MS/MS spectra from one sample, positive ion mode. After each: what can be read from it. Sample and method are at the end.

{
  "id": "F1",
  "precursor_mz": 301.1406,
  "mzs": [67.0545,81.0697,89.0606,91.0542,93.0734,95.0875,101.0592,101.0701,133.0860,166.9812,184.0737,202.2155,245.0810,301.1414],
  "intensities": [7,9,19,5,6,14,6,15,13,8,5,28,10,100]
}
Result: Main product ions: 81.0697 C6H9+, 67.0545 C5H7+. Best ion formula, uncertain: C16H22NaO4+. tR 695 s.

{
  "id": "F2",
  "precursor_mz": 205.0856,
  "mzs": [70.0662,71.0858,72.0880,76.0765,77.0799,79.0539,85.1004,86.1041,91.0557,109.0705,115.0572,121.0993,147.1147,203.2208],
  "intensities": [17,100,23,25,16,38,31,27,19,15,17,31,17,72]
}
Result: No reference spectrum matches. Formula: undetermined. Small ions: 79.0539 C6H7+, 76.0765 C3H10NO+, 71.0858 C5H11+. tR 695 s.

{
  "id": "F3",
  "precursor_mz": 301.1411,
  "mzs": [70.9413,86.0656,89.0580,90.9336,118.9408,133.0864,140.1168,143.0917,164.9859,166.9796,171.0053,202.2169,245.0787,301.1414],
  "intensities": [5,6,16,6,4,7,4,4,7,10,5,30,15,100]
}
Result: Best ion formula, uncertain: C16H22NaO4+. A better scan would help confirm this. tR 697 s.

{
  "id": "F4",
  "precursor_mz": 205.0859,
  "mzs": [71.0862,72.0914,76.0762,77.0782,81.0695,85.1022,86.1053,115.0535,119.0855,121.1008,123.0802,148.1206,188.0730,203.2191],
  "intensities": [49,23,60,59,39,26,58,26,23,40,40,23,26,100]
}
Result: Best ion formula, uncertain: C12H13O3+. A better scan would help confirm this. Much of the strong signal is not assigned to this ion. tR 697 s.

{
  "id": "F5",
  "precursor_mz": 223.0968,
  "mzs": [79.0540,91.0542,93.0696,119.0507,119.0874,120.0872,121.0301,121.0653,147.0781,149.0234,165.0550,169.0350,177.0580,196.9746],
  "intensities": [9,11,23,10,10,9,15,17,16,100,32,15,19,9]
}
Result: Main product ions: 165.0550 C9H9O3+, 149.0234 C8H5O3+, 93.0696 C7H9+. Ion C12H15O4+, likely [M+H]+ of C12H14O4; structure open. Confidence 0.73. tR 698 s.
Structure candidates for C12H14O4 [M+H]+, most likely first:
Diethyl phthalate, CCOC(=O)c1ccccc1C(=O)OCC 35%
Monobutyl phthalate, CCCCOC(=O)c1ccccc1C(=O)O 12%
other 53%

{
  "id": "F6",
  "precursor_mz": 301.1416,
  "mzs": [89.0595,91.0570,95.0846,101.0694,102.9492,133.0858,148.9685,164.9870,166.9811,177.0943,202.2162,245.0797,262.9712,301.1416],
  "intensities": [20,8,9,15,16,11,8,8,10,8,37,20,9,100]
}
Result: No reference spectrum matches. Formula: undetermined. Neutral losses: C4H8 to 245.0797. Small ions: 89.0595 C4H9O2+. tR 699 s.

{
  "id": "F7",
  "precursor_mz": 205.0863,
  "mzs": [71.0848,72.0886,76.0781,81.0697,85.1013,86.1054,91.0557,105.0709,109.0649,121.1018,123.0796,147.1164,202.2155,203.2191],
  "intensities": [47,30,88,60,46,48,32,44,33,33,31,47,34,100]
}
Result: Best ion formula, uncertain: C12H13O3+. A better scan would help confirm this. Much of the strong signal is not assigned to this ion. tR 699 s.

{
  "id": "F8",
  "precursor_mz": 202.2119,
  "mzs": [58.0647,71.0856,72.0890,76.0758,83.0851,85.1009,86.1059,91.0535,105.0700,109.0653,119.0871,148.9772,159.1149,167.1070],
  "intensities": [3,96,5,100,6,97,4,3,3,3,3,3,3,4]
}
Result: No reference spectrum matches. Formula: undetermined. tR 703 s.

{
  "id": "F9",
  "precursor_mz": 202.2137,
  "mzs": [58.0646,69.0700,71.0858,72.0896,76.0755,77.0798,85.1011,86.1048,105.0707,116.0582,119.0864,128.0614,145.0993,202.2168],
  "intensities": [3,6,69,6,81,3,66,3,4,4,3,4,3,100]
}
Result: Peaks explained: 85.1011 C6H13+, 76.0755 C3H10NO+, 71.0858 C5H11+, 69.0700 C5H9+. Ion C12H28NO+, likely [M+H]+ of C12H27NO; structure open. Confidence 0.87. tR 704 s.

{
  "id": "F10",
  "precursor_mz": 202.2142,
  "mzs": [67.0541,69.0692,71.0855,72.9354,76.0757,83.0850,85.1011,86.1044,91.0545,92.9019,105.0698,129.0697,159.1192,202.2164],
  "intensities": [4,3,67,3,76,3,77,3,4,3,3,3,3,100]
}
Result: Main product ions: 85.1011 C6H13+, 76.0757 C3H10NO+, 71.0855 C5H11+, 67.0541 C5H7+. Ion C12H28NO+, likely [M+H]+ of C12H27NO; structure open. Confidence 0.86. tR 707 s.

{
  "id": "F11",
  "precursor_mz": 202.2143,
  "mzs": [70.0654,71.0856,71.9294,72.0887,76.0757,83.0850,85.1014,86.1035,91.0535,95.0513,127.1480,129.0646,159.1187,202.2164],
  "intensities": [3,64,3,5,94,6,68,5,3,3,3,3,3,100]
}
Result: Main product ions: 85.1014 C6H13+, 76.0757 C3H10NO+, 71.0856 C5H11+. Ion C12H28NO+, likely [M+H]+ of C12H27NO; structure open. Confidence 0.87. tR 707 s.

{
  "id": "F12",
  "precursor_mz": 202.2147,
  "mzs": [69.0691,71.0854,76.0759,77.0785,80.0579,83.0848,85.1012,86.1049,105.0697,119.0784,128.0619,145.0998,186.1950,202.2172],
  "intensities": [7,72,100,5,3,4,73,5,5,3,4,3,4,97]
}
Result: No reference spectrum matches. Formula: undetermined. Small ions: 85.1012 C6H13+, 71.0854 C5H11+. tR 709 s.

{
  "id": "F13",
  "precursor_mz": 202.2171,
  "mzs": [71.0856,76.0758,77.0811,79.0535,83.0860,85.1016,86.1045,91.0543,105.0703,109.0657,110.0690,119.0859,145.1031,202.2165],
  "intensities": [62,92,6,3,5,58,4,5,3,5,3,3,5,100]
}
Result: Main product ions: 85.1016 C6H13+, 83.0860 C6H11+, 76.0758 C3H10NO+, 71.0856 C5H11+. Ion C12H28NO+, likely [M+H]+ of C12H27NO; structure open. Confidence 0.87. tR 711 s.

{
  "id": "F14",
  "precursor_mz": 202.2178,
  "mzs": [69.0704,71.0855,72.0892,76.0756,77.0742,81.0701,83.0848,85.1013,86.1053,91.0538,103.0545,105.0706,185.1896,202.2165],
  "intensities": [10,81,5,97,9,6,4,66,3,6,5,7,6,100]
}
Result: Main product ions: 85.1013 C6H13+, 76.0756 C3H10NO+, 71.0855 C5H11+, 69.0704 C5H9+. Ion C12H28NO+, likely [M+H]+ of C12H27NO; structure open. Confidence 0.87. tR 713 s.

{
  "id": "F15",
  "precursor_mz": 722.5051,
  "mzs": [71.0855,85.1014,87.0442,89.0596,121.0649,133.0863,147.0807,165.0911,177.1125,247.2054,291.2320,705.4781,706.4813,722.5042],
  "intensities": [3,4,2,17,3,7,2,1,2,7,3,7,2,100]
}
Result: Fragment formulas: 705.4781 C37H69O12+, 247.2054 C17H27O+, 133.0863 C6H13O3+, 89.0596 C4H9O2+. [M+NH4]+ of C37H68O12; a weak lead is CCCCCCCCCc1ccc(OCCOCCOCCOCCOCCOCCOCCOCCOCCOCCOCCO)cc1 or something close to it. Likely class: Phenol ethers. Confidence 0.52. tR 721 s.
Structure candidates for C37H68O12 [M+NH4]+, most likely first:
CCCCCCCCCc1ccc(OCCOCCOCCOCCOCCOCCOCCOCCOCCOCCOCCO)cc1 37%
CCCCCCC(C)(C)c1ccc(OCCOCCOCCOCCOCCOCCOCCOCCOCCOCCOCCO)cc1 11%
CCC(C)CCC(CC)c1ccc(OCCOCCOCCOCCOCCOCCOCCOCCOCCOCCOCCO)cc1 6%
other 46%

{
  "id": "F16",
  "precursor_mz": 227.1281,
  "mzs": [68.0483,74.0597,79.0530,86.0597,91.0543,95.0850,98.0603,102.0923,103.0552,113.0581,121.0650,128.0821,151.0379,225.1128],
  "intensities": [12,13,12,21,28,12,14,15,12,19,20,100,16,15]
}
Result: Best ion formula, uncertain: C12H19O4+. A better scan would help confirm this. tR 721 s.

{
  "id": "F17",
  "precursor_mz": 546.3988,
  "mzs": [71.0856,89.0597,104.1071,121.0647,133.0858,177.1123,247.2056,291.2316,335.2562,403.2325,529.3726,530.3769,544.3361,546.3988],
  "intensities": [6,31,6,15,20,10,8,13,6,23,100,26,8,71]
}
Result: Main product ions: 529.3726 C29H53O8+, 403.2325 C20H35O8+, 121.0647 C8H9O+. Best ion formula, uncertain: C29H56NO8+. Confidence 0.89. tR 722 s.

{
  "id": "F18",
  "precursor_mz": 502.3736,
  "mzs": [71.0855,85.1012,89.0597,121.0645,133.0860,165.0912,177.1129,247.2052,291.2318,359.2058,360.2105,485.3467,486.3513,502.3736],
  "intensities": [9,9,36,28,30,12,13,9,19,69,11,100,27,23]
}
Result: Peaks explained: 485.3467 C27H49O7+, 359.2058 C18H31O7+, 165.0912 C10H13O2+, 121.0645 C8H9O+. [M+NH4]+ of C27H48O7; a weak lead is CCCCCCCCCc1ccc(OCCOCCOCCOCCOCCOCCO)cc1 or something close to it. Likely class: Benzene and substituted derivatives. Confidence 0.51. tR 722 s.
Structure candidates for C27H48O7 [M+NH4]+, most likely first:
CCCCCCC(C)(C)c1ccc(OCCOCCOCCOCCOCCOCCO)cc1 21%
CCCCCCCCCc1ccc(OCCOCCOCCOCCOCCOCCO)cc1 14%
other 65%

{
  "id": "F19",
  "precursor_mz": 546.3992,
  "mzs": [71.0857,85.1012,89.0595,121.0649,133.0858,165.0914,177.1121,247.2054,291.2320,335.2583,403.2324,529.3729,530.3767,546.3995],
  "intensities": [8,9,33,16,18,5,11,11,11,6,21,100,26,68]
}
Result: Main product ions: 529.3729 C29H53O8+, 403.2324 C20H35O8+. [M+NH4]+ of C29H52O8; a weak lead is CCCCCCCCCc1ccc(OCCOCCOCCOCCOCCOCCOCCO)cc1 or something close to it. Confidence 0.52. tR 725 s.
Structure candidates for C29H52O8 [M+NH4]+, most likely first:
CCCCCCC(C)(C)c1ccc(OCCOCCOCCOCCOCCOCCOCCO)cc1 21%
CCCCCCCCCc1ccc(OCCOCCOCCOCCOCCOCCOCCO)cc1 12%
other 67%

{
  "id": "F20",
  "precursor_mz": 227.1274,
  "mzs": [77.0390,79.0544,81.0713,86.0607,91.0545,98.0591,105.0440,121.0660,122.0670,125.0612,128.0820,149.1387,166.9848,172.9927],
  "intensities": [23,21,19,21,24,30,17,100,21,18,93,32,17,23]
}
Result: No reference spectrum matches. Formula: undetermined. Small ions: 91.0545 C7H7+, 79.0544 C6H7+, 77.0390 C6H5+. tR 725 s.

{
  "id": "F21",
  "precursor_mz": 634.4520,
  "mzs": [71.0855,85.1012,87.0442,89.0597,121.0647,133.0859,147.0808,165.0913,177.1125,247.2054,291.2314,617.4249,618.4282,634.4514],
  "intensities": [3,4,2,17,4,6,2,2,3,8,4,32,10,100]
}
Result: Fragment formulas: 617.4249 C33H61O10+, 247.2054 C17H27O+, 133.0859 C6H13O3+, 121.0647 C8H9O+, 89.0597 C4H9O2+, 85.1012 C6H13+. [M+NH4]+ of C33H60O10; best candidate, uncertain: Nonoxynol-9, CCCCCCCCCc1ccc(OCCOCCOCCOCCOCCOCCOCCOCCOCCO)cc1. Confidence 0.51. tR 725 s.
Structure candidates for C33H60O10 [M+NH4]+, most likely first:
Nonoxynol-9, CCCCCCCCCc1ccc(OCCOCCOCCOCCOCCOCCOCCOCCOCCO)cc1 51%
CCC(C)CCC(CC)c1ccc(OCCOCCOCCOCCOCCOCCOCCOCCOCCO)cc1 7%
CCC(C)CC(C)(CC)c1ccc(OCCOCCOCCOCCOCCOCCOCCOCCOCCO)cc1 6%
CCCCCCC(C)(C)c1ccc(OCCOCCOCCOCCOCCOCCOCCOCCOCCO)cc1 5%
other 31%

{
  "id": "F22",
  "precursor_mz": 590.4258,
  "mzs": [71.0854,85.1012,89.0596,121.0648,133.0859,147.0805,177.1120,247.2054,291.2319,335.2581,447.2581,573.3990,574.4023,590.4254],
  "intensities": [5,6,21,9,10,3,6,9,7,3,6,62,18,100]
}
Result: Fragments: 573.3990 C31H57O9+, 121.0648 C8H9O+. [M+NH4]+ of C31H56O9; a weak lead is CCCCCCCCCc1ccc(OCCOCCOCCOCCOCCOCCOCCOCCO)cc1 or something close to it. Confidence 0.51. tR 726 s.
Structure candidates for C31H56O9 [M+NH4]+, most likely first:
CCCCCCC(C)(C)c1ccc(OCCOCCOCCOCCOCCOCCOCCOCCO)cc1 19%
CCCCCCCCCc1ccc(OCCOCCOCCOCCOCCOCCOCCOCCO)cc1 18%
other 63%

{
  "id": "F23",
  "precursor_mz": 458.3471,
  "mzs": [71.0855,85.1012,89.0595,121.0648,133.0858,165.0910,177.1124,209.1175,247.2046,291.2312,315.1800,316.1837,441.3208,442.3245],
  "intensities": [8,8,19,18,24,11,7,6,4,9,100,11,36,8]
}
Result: Assigned ions: 441.3208 C25H45O6+, 315.1800 C16H27O6+, 165.0910 C10H13O2+, 121.0648 C8H9O+. [M+NH4]+ of C25H44O6; a weak lead is CCCCCCCCCc1ccc(OCCOCCOCCOCCOCCO)cc1 or something close to it. Likely class: Benzene and substituted derivatives. Confidence 0.51. tR 726 s.
Structure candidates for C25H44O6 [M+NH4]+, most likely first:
CCCCCCC(C)(C)c1ccc(OCCOCCOCCOCCOCCO)cc1 28%
CCCCCCCCCc1ccc(OCCOCCOCCOCCOCCO)cc1 14%
other 58%

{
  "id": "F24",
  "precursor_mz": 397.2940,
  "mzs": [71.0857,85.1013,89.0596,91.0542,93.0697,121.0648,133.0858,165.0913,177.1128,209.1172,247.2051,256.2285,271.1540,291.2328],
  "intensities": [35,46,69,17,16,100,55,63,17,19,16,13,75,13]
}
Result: Main product ions: 271.1540 C14H23O5+, 209.1172 C12H17O3+, 165.0913 C10H13O2+, 121.0648 C8H9O+, 85.1013 C6H13+, 71.0857 C5H11+. [M+H]+ of C23H40O5; a weak lead is nonoxynol 4, CCCCCCCCCc1ccc(OCCOCCOCCOCCO)cc1 or something close to it. Confidence 0.51. tR 726 s.
Structure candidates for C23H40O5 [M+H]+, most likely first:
CCCCCCC(C)(C)c1ccc(OCCOCCOCCOCCO)cc1 25%
nonoxynol 4, CCCCCCCCCc1ccc(OCCOCCOCCOCCO)cc1 19%
other 56%

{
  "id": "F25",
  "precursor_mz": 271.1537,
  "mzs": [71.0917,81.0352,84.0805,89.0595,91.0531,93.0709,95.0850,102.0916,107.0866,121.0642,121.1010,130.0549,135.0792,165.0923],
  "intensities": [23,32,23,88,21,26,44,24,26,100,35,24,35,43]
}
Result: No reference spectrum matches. Formula: undetermined. Small ions: 121.1010 C9H13+, 102.0916 C5H12NO+, 95.0850 C7H11+, 89.0595 C4H9O2+, 84.0805 C5H10N+. tR 727 s.

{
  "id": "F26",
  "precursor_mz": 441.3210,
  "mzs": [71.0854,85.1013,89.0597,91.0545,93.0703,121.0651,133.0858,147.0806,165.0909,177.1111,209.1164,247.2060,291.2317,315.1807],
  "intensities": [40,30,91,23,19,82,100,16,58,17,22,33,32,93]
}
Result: Fragments: 315.1807 C16H27O6+, 291.2317 C19H31O2+, 247.2060 C17H27O+, 165.0909 C10H13O2+, 121.0651 C8H9O+, 71.0854 C5H11+. [M+H]+ of C25H44O6; a weak lead is CCCCCCCCCc1ccc(OCCOCCOCCOCCOCCO)cc1 or something close to it. Likely class: Benzene and substituted derivatives. Confidence 0.51. tR 727 s.
Structure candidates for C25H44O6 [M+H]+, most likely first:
CCCCCCC(C)(C)c1ccc(OCCOCCOCCOCCOCCO)cc1 23%
CCCCCCCCCc1ccc(OCCOCCOCCOCCOCCO)cc1 22%
other 55%

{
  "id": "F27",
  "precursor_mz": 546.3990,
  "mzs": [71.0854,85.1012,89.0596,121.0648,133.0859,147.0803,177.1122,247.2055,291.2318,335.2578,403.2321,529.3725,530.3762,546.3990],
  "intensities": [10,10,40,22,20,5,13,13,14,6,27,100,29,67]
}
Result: Assigned ions: 529.3725 C29H53O8+, 403.2321 C20H35O8+, 291.2318 C19H31O2+, 247.2055 C17H27O+, 121.0648 C8H9O+, 85.1012 C6H13+. [M+NH4]+ of C29H52O8; a weak lead is CCCCCCCCCc1ccc(OCCOCCOCCOCCOCCOCCOCCO)cc1 or something close to it. Confidence 0.52. tR 727 s.
Structure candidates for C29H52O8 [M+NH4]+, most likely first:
CCCCCCC(C)(C)c1ccc(OCCOCCOCCOCCOCCOCCOCCO)cc1 21%
CCCCCCCCCc1ccc(OCCOCCOCCOCCOCCOCCOCCO)cc1 12%
other 67%

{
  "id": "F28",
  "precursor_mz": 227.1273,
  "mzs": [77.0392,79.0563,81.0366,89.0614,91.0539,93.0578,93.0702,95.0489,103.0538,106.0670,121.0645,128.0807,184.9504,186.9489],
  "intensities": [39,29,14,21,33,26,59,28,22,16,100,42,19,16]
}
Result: Peaks explained: 121.0645 C8H9O+, 93.0702 C7H9+, 77.0392 C6H5+. Ion C12H19O4+, likely [M+H]+ of C12H18O4; structure open. Confidence 0.83. tR 728 s.
Structure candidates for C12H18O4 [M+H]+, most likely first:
2-[2-(2-phenoxyethoxy)ethoxy]ethanol, OCCOCCOCCOc1ccccc1 21%
other 79%

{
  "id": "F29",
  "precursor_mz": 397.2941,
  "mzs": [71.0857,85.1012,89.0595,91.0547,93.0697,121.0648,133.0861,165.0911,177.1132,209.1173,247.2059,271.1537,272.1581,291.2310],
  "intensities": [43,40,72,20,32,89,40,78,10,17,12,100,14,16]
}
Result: Fragment formulas: 271.1537 C14H23O5+, 165.0911 C10H13O2+, 121.0648 C8H9O+, 71.0857 C5H11+. [M+H]+ of C23H40O5; a weak lead is nonoxynol 4, CCCCCCCCCc1ccc(OCCOCCOCCOCCO)cc1 or something close to it. Confidence 0.51. tR 729 s.
Structure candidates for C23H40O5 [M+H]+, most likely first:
CCCCCCC(C)(C)c1ccc(OCCOCCOCCOCCO)cc1 8%
nonoxynol 4, CCCCCCCCCc1ccc(OCCOCCOCCOCCO)cc1 7%
other 85%

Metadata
Species: Talaromyces amestolkiae
MS platform: impact II
Preparation in this study: Fungal extracts analyzed on a Bruker Impact II QTOF mass spectrometer.
Material: fungal extract
Study: Set of Amazonian fungal strains part 3
Repository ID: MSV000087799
